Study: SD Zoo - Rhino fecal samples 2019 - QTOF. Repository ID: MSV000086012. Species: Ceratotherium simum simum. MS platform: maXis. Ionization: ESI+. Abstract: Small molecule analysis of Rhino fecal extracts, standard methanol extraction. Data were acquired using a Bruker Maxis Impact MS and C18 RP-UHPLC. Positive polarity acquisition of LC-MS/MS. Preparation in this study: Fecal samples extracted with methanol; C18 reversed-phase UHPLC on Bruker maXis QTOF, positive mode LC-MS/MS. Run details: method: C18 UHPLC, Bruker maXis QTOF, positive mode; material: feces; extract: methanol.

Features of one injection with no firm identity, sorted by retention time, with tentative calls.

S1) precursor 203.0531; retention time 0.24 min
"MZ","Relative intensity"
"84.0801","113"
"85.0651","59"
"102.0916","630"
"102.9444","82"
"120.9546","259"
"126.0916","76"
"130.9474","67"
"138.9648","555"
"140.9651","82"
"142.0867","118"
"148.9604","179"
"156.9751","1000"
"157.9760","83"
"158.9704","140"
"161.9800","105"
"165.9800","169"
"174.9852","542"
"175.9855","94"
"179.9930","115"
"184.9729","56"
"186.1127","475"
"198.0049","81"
Likely inorganic or metal-containing ion. This scan alone may not settle the call. (p = 0.78)

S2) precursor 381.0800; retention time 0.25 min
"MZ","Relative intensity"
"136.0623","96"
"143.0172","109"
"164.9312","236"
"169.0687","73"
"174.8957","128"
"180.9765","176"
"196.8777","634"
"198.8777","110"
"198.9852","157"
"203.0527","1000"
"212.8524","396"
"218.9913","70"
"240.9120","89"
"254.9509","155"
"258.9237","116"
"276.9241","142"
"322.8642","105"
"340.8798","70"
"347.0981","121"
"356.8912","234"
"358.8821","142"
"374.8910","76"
Likely inorganic or metal-containing ion. This scan alone may not settle the call. (p = 0.78)

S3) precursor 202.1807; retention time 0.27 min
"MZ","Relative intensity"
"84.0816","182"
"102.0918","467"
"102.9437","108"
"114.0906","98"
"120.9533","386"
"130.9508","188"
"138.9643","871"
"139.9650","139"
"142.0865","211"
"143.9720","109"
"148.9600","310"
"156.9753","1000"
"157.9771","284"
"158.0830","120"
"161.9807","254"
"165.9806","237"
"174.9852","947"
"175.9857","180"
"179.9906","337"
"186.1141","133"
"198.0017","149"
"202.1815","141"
Ion formula C11H24NO2+; adduct and structure open. This scan alone may not settle the call. Much of the strong signal is not assigned to this ion.

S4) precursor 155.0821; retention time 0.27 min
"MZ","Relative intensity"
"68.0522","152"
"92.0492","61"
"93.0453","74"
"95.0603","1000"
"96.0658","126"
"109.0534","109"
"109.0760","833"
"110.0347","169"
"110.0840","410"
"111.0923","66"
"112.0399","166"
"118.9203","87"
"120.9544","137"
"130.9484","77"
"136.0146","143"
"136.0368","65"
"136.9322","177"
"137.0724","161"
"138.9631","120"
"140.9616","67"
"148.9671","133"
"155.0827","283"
Likely formula C7H10N2O2 ([M+H]+, ion C7H11N2O2+). (p = 0.84).
Fragment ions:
92.0492 = C6H6N+ loss of CH5NO2
93.0453 = C5H5N2+ loss of C2H6O2
95.0603 = C5H7N2+ loss of C2H4O2
109.0534 = C6H7NO+•
109.0760 = C6H9N2+ loss of CH2O2
111.0923 = C6H11N2+ loss of CO2
112.0399 = C5H6NO2+ loss of C2H5N
137.0724 = C7H9N2O+ loss of H2O
155.0827 = precursor
Possible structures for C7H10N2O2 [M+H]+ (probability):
3-(3-methylimidazol-4-yl)propanoic acid, Cn1cncc1CCC(=O)O 0.15
something else 0.85

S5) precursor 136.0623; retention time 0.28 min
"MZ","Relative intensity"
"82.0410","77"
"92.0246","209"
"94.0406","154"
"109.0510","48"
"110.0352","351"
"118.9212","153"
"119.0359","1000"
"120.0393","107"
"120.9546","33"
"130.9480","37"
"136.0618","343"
Tentative composition C5H6N5+. This spectrum alone may not be enough to confirm it. (p = 0.57).
Fragment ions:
82.0410 = C3H4N3+ loss of C2H2N2
92.0246 = C4H2N3+ loss of CH4N2
94.0406 = C4H4N3+ loss of CH2N2
109.0510 = C4H5N4+ loss of HCN
119.0359 = C5H3N4+ loss of NH3
136.0618 = precursor

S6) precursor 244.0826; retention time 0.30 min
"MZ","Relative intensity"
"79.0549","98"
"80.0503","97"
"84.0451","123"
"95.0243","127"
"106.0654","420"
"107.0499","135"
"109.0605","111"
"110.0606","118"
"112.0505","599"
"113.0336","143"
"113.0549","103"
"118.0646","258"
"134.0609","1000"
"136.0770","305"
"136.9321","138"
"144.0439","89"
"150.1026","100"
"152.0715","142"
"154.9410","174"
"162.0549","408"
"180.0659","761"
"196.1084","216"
Tentative composition C10H14NO6+. (p = 0.80).
Fragment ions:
79.0549 = C6H7+ loss of C4H7NO6
80.0503 = C5H6N+ loss of C5H8O6
84.0451 = C4H6NO+ loss of C6H8O5
106.0654 = C7H8N+ loss of C3H6O6
107.0499 = C7H7O+ loss of C3H7NO5
110.0606 = C6H8NO+ loss of C4H6O5
118.0646 = C8H8N+ loss of C2H6O6
134.0609 = C8H8NO+ loss of C2H6O5
136.0770 = C8H10NO+ loss of C2H4O5
144.0439 = C9H6NO+ loss of CH8O5
152.0715 = C8H10NO2+ loss of C2H4O4
162.0549 = C9H8NO2+ loss of CH6O4
180.0659 = C9H10NO3+ loss of CH2O2 + H2O
Possible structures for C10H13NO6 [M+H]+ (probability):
Cc1ncc(COC(O)C(=O)O)c(CO)c1O 0.39
something else 0.61

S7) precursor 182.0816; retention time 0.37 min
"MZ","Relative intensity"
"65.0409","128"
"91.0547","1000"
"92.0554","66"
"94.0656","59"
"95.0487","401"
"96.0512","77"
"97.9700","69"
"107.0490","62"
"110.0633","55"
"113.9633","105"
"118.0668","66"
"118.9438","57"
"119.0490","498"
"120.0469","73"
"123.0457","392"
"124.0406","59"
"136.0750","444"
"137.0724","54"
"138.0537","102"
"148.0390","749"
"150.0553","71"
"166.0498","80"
[M+H]+ of C9H11NO3, probably Tyrosine, NC(Cc1ccc(O)cc1)C(=O)O. Class: Carboxylic acids and derivatives. (p = 0.71).
Fragment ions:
91.0547 = C7H7+ benzyl/tropylium
94.0656 = C6H8N+ loss of C3H4O3
95.0487 = C6H7O+ (piece *c1ccc(O)cc1)
107.0490 = C7H7O+ hydroxybenzyl
119.0490 = C8H7O+ loss of CH5NO2
124.0406 = C6H6NO2+ loss of C3H6O
148.0390 = C8H6NO2+ loss of CH6O
150.0553 = C8H8NO2+ loss of CH4O
166.0498 = C8H8NO3+ loss of CH4
Possible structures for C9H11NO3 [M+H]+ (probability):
Tyrosine, NC(Cc1ccc(O)cc1)C(=O)O 0.71
something else 0.29

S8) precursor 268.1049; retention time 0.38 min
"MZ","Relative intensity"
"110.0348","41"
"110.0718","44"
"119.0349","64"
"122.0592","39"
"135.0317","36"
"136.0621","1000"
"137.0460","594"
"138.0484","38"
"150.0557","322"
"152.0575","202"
[M+H]+ of C10H13N5O4; best candidate, uncertain: Adenosine, Nc1ncnc2c1ncn2C1OC(CO)C(O)C1O. (p = 0.65).
Fragment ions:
110.0348 = C4H4N3O+ loss of C6H10N2O3
110.0718 = C5H8N3+ loss of C5H6N2O4
136.0621 = C5H6N5+ loss of C5H8O4
137.0460 = C5H5N4O+ loss of C5H9NO3
150.0557 = C8H8NO2+ loss of C2H6N4O2
152.0575 = C5H6N5O+ loss of C5H8O3
Possible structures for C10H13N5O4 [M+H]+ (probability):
Adenosine, Nc1ncnc2c1ncn2C1OC(CO)C(O)C1O 0.65
2'-Deoxyguanosine, N=c1nc(O)c2ncn(C3CC(O)C(CO)O3)c2[nH]1 0.03
something else 0.32

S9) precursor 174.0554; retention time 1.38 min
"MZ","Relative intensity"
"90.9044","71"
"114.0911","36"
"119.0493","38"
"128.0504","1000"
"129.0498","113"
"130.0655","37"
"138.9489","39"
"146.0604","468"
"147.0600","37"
[M+H]+ of C10H7NO2; best candidate, uncertain: 2-quinolinecarboxylic acid, O=C(O)c1ccc2ccccc2n1. (p = 0.64).
Fragment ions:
128.0504 = C9H6N+ loss of CH2O2
146.0604 = C9H8NO+ loss of CO
Possible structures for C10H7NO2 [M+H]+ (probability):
2-quinolinecarboxylic acid, O=C(O)c1ccc2ccccc2n1 0.64
something else 0.36

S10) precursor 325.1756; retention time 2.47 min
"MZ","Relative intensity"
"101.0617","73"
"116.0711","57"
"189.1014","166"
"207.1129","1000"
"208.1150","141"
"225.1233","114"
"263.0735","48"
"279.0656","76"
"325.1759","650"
Fragments with one fitting formula: 116.0711 C5H10NO2+. Ranked ion formulas (unconfirmed): C16H25N2O5+ (64% of fragment height). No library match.

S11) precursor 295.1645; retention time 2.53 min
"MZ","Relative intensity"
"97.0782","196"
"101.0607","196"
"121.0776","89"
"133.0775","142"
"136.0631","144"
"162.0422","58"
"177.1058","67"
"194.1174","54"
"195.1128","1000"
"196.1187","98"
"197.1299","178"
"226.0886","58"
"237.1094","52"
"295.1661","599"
Tentative composition C15H23N2O4+. This scan alone may not settle the call. (p = 0.78).
Fragment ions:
101.0607 = C5H9O2+ loss of C10H14N2O2
133.0775 = C8H9N2+ loss of C7H14O4
136.0631 = C7H8N2O+•
194.1174 = C11H16NO2+ loss of C4H7NO2
195.1128 = C10H15N2O2+ loss of C5H8O2
197.1299 = C10H17N2O2+ loss of C5H6O2
295.1661 = precursor

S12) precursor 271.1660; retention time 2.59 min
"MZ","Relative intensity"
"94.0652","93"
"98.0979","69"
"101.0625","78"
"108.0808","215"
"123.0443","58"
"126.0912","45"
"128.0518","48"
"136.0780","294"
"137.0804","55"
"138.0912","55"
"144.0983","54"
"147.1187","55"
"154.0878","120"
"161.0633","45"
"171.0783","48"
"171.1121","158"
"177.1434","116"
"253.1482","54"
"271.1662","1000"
Tentative composition C13H23N2O4+. This scan alone may not settle the call.

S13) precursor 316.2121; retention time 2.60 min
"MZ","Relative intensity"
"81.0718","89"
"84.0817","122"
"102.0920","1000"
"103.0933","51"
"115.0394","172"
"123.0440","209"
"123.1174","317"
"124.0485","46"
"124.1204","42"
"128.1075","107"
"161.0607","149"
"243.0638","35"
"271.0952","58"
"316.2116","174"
Likely formula C16H29NO5 ([M+H]+, ion C16H30NO5+). (p = 0.87).
Fragment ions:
84.0817 = C5H10N+
102.0920 = C5H12NO+
115.0394 = C5H7O3+
123.0440 = C7H7O2+ loss of C9H23NO3
123.1174 = C9H15+ loss of C7H15NO5
128.1075 = C7H14NO+ loss of C9H16O4
161.0607 = C10H9O2+ loss of C6H21NO3
316.2116 = precursor
Possible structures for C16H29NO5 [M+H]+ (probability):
COC(=O)CCC(=O)OCCN1C(C)(C)CC(O)CC1(C)C 0.11
CC1(C)CC(OC(=O)CCCC(=O)O)CC(C)(C)N1CCO (in silico) 0.03
COC(=O)CCC(=O)OC1CC(C)(C)N(CCO)C(C)(C)C1 (in silico) 0.03
something else 0.83

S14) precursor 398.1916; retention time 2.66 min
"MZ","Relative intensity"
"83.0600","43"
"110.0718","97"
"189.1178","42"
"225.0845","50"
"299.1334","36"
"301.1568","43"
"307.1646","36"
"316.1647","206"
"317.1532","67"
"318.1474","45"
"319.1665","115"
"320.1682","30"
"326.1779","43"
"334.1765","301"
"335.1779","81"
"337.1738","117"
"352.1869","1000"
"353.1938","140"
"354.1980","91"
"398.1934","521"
Tentative composition C18H28N3O7+. (p = 0.64).
Fragment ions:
83.0600 = C4H7N2+
110.0718 = C5H8N3+
301.1568 = C17H21N2O3+ loss of CH7NO4
319.1665 = C17H23N2O4+ loss of CH5NO3
334.1765 = C17H24N3O4+ loss of CH2O2 + H2O
352.1869 = C17H26N3O5+ loss of CH2O2
353.1938 = C17H27N3O5+•
398.1934 = precursor

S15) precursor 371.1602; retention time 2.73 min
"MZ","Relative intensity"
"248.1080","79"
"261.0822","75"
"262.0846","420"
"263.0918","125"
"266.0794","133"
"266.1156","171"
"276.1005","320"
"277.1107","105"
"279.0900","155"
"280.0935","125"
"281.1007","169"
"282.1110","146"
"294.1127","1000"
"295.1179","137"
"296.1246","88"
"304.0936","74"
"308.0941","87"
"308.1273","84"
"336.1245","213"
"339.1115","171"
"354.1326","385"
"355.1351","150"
Tentative composition C20H23N2O5+. (p = 0.80).
Fragment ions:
248.1080 = C17H14NO+ loss of C3H9NO4
262.0846 = C14H14O5+•
263.0918 = C14H15O5+ loss of C6H8N2
266.1156 = C14H18O5+•
276.1005 = C15H16O5+•
277.1107 = C18H15NO2+•
279.0900 = C17H13NO3+•
294.1127 = C18H16NO3+ loss of C2H7NO2
308.0941 = C18H14NO4+ loss of C2H9NO
308.1273 = C19H18NO3+ loss of CH5NO2
336.1245 = C20H18NO4+ loss of H2O + NH3
339.1115 = C19H17NO5+•
354.1326 = C20H20NO5+ loss of NH3

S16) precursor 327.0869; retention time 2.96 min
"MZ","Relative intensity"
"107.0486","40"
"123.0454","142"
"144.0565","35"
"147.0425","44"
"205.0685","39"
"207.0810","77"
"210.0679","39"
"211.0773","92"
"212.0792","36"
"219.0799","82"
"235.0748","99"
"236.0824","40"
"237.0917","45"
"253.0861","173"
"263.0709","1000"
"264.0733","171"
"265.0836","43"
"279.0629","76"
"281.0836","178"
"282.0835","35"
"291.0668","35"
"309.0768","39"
Likely formula C18H14O6 ([M+H]+, ion C18H15O6+). (p = 0.84).
Fragment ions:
107.0486 = C7H7O+
123.0454 = C7H7O2+
207.0810 = C15H11O+ loss of C3H4O5
211.0773 = C14H11O2+ loss of C4H4O4
219.0799 = C16H11O+ loss of C2H4O5
235.0748 = C16H11O2+ loss of C2H4O4
237.0917 = C16H13O2+ loss of C2H2O4
253.0861 = C16H13O3+ loss of C2H2O3
263.0709 = C17H11O3+ loss of CH2O2 + H2O
281.0836 = C17H13O4+ loss of CH2O2

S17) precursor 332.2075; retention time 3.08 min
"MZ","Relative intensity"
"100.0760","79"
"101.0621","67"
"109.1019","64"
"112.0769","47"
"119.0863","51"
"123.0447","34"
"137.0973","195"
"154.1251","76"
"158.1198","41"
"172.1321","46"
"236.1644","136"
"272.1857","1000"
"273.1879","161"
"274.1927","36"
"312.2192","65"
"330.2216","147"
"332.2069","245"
Likely formula C16H29NO6 ([M+H]+, ion C16H30NO6+). (p = 0.75).
Fragment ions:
100.0760 = C5H10NO+
109.1019 = C8H13+
112.0769 = C6H10NO+
119.0863 = C9H11+
137.0973 = C9H13O+ loss of C7H17NO5
236.1644 = C14H22NO2+ loss of C2H8O4
272.1857 = C14H26NO4+ loss of C2H4O2
332.2069 = precursor

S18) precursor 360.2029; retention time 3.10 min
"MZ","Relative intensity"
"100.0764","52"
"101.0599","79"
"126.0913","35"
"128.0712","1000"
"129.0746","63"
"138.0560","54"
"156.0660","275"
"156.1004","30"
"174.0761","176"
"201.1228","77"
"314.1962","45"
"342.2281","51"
Likely formula C17H29NO7 ([M+H]+, ion C17H30NO7+). (p = 0.88).
Fragment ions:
100.0764 = C5H10NO+
101.0599 = C5H9O2+
128.0712 = C6H10NO2+
138.0560 = C7H8NO2+
156.0660 = C7H10NO3+
174.0761 = C7H12NO4+ loss of C10H18O3
314.1962 = C16H28NO5+ loss of CH2O2

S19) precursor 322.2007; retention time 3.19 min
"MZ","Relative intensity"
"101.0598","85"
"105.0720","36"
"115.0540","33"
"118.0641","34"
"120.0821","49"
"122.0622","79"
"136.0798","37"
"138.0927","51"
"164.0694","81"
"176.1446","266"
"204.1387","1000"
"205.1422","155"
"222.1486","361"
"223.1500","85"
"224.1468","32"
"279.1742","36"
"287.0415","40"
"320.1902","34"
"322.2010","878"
Tentative composition C18H28NO4+. (p = 0.66).
Fragment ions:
101.0598 = C5H9O2+
120.0821 = C8H10N+
138.0927 = C8H12NO+ loss of C10H16O3
176.1446 = C12H18N+ loss of C6H10O4
204.1387 = C13H18NO+ loss of C5H10O3
222.1486 = C13H20NO2+ loss of C5H8O2
322.2010 = precursor
Possible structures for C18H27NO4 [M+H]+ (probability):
CCCCCCC1=CC(=NOC(=O)CCCOC)C(C)=CC1=O 0.12
something else 0.88

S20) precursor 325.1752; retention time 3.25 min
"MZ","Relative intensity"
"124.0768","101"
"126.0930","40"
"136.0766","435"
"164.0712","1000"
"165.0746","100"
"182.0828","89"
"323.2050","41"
Tentative composition C16H25N2O5+. This scan alone may not settle the call. (p = 0.67).
Fragment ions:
124.0768 = C7H10NO+
136.0766 = C8H10NO+ loss of C8H15NO4
164.0712 = C9H10NO2+ loss of C7H15NO3
182.0828 = C9H12NO3+ loss of C7H13NO2

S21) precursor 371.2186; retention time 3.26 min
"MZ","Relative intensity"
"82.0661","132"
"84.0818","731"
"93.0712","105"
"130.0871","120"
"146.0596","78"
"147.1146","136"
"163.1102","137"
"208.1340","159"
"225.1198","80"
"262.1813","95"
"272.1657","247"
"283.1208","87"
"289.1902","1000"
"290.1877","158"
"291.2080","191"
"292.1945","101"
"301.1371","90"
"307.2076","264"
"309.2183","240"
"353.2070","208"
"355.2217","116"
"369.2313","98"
Tentative composition C18H31N2O6+. (p = 0.55).
Fragment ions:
82.0661 = C5H8N+
84.0818 = C5H10N+
93.0712 = C7H9+
130.0871 = C6H12NO2+
146.0596 = C9H8NO+
208.1340 = C12H18NO2+ loss of C6H13NO4
262.1813 = C16H24NO2+ loss of C2H7NO4
272.1657 = C17H22NO2+ loss of CH9NO4
291.2080 = C17H27N2O2+ loss of CH4O4
309.2183 = C17H29N2O3+ loss of CH2O3
353.2070 = C18H29N2O5+ loss of H2O

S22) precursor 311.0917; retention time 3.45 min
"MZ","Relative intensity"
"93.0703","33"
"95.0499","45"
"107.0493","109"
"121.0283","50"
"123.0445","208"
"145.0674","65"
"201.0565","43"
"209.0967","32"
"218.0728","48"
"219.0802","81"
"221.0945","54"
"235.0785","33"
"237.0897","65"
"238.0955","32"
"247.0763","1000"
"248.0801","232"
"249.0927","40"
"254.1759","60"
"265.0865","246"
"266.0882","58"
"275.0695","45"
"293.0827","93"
Likely formula C18H14O5 ([M+H]+, ion C18H15O5+). (p = 0.71).
Fragment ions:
95.0499 = C6H7O+
107.0493 = C7H7O+
121.0283 = C7H5O2+ loss of C11H10O3
123.0445 = C7H7O2+ loss of C11H8O3
201.0565 = C12H9O3+ loss of C6H6O2
219.0802 = C16H11O+ loss of C2H4O4
247.0763 = C17H11O2+ loss of CH2O2 + H2O
249.0927 = C17H13O2+ loss of CH2O3
265.0865 = C17H13O3+ loss of CH2O2
275.0695 = C18H11O3+ loss of 2 H2O
293.0827 = C18H13O4+ loss of H2O
